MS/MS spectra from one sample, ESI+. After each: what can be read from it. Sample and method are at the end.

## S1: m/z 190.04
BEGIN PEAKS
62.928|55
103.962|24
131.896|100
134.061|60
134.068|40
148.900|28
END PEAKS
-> Likely inorganic or metal-containing ion. A better scan would help confirm this. Confidence 0.78. RT = 12.6 min

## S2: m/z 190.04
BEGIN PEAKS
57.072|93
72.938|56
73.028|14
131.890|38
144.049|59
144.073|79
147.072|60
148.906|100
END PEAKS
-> Likely inorganic or metal-containing ion. A better scan would help confirm this. Confidence 0.78. RT = 12.6 min

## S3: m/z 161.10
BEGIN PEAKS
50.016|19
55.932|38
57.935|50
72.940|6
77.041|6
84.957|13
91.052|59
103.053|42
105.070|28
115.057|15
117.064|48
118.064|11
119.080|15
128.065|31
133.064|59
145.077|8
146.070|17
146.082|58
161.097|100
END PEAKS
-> Likely inorganic or metal-containing ion. A better scan would help confirm this. Confidence 0.78. RT = 12.6 min

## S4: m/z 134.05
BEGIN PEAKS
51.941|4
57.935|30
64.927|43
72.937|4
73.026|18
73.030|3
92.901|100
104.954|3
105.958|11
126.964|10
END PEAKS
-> Likely inorganic or metal-containing ion. Confidence 0.80. RT = 12.6 min

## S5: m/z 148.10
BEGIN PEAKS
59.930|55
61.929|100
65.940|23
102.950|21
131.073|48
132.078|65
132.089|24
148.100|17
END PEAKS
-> Likely inorganic or metal-containing ion. A better scan would help confirm this. Confidence 0.78. RT = 12.6 min

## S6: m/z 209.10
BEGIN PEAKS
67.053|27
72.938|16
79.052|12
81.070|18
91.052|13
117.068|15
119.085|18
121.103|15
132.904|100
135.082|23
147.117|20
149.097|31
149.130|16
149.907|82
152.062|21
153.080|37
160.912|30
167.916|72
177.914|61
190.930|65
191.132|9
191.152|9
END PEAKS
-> Likely inorganic or metal-containing ion. Confidence 0.80. The spectrum may be mixed. RT = 12.5 min

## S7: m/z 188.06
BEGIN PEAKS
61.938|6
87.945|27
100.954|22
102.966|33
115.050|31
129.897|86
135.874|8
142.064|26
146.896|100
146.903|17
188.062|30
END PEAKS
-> Likely inorganic or metal-containing ion. Confidence 0.80. RT = 12.6 min

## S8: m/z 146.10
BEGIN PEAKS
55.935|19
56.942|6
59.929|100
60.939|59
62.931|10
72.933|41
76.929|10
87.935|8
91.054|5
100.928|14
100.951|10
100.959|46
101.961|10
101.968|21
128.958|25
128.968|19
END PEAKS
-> Likely inorganic or metal-containing ion. Confidence 0.80. RT = 12.6 min

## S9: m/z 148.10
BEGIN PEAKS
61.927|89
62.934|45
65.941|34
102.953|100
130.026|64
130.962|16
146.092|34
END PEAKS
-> Likely inorganic or metal-containing ion. Confidence 0.80. RT = 12.6 min

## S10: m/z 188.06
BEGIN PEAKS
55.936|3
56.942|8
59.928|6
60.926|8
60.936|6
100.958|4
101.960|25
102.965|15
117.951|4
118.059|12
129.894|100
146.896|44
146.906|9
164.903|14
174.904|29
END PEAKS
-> Likely inorganic or metal-containing ion. Confidence 0.80. RT = 12.6 min

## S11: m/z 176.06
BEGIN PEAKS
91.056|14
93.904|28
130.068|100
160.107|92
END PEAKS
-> Likely inorganic or metal-containing ion. A better scan would help confirm this. Confidence 0.78. RT = 12.6 min

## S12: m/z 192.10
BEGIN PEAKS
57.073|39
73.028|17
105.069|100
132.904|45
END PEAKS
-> Likely inorganic or metal-containing ion. A better scan would help confirm this. Confidence 0.78. RT = 12.6 min

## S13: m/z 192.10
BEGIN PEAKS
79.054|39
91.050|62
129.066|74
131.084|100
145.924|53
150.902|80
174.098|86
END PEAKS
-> Likely inorganic or metal-containing ion. A better scan would help confirm this. Confidence 0.78. RT = 12.6 min

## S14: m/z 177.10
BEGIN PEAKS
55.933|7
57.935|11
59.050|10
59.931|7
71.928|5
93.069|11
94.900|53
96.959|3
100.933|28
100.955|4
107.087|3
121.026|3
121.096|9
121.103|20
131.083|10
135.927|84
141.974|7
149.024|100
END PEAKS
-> Likely inorganic or metal-containing ion. A better scan would help confirm this. Confidence 0.78. The spectrum may be mixed. RT = 12.6 min

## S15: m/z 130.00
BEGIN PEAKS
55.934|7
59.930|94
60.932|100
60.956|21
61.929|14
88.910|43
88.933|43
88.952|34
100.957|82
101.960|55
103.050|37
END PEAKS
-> Likely inorganic or metal-containing ion. Confidence 0.80. RT = 12.6 min

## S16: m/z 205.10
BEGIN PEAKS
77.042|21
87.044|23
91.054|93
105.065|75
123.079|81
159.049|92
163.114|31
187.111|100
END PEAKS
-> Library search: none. No formula scored well. RT = 12.6 min

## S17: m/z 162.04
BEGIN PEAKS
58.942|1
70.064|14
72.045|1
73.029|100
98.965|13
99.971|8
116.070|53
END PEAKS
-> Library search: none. No formula scored well. RT = 12.6 min

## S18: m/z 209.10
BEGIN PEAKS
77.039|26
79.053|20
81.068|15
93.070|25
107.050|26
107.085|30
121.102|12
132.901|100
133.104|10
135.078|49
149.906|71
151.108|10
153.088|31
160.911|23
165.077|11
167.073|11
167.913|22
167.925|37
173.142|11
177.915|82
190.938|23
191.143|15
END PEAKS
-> Likely inorganic or metal-containing ion. A better scan would help confirm this. Confidence 0.78. RT = 12.6 min

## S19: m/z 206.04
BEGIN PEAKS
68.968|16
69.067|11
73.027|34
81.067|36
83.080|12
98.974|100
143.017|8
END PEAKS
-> Likely inorganic or metal-containing ion. A better scan would help confirm this. Confidence 0.78. RT = 12.6 min

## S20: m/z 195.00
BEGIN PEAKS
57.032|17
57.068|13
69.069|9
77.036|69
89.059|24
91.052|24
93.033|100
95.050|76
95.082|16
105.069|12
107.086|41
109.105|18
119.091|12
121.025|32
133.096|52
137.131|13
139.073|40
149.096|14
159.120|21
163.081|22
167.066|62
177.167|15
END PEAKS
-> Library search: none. No formula scored well. RT = 12.6 min

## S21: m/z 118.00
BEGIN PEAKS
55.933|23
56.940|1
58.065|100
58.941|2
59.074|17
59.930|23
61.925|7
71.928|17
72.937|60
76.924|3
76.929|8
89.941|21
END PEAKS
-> Likely inorganic or metal-containing ion. Confidence 0.80. RT = 12.6 min

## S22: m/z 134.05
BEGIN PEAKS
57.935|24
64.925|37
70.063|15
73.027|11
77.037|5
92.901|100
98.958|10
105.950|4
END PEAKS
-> Likely inorganic or metal-containing ion. A better scan would help confirm this. Confidence 0.78. RT = 12.6 min

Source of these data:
Organism or sample type: Mus musculus
Instrument: ABI Sciex 5600 TripleTOF
Genotype: wild type
Treatment: PCB126
Material: serum
This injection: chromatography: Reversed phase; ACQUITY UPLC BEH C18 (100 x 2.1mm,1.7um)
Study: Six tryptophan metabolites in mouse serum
